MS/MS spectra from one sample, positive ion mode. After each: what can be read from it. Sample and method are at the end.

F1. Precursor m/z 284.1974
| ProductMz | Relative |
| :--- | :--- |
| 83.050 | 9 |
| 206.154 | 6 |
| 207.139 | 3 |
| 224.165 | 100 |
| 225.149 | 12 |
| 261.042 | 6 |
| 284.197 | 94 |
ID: Ranked ion formulas (unconfirmed): C14H26N3O3+ (score 0.82, explains 88%). Top candidate: [M+H]+ of C14H25N3O3. Assuming C14H26N3O3+: main product ions: 225.149 C13H21O3+, 224.165 C13H22NO2+, 206.154 C13H20NO+, 83.050 C5H7O+. It comes off at 272 s.

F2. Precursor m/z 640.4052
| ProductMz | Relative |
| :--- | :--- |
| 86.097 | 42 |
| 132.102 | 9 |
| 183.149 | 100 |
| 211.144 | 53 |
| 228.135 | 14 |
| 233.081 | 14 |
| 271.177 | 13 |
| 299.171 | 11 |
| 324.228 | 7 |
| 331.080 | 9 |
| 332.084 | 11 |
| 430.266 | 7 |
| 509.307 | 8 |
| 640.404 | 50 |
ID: Low-mass fragments fit 132.102 C6H14NO2+, 86.097 C5H12N+. It comes off at 274 s.

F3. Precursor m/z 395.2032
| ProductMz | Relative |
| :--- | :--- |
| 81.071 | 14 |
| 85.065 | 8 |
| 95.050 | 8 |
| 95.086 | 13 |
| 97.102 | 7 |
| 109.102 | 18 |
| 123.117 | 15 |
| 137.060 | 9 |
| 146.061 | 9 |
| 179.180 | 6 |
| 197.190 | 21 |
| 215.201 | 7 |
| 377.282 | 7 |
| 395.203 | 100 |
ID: Low-mass fragments fit 123.117 C9H15+, 109.102 C8H13+, 97.102 C7H13+, 95.086 C7H11+, 95.050 C6H7O+, 85.065 C5H9O+, 81.071 C6H9+. Ranked ion formulas (unconfirmed): C16H31N2O9+ (score 0.33, explains 88%). It comes off at 274 s.

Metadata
Source: Mus musculus
Instrument: Q Exactive
Preparation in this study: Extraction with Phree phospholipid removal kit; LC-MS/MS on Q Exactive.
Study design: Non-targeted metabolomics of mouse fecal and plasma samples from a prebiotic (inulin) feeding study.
Treatment: inulin prebiotic
Extract: Phree phospholipid removal kit
Title: Plasma and Fecal Samples
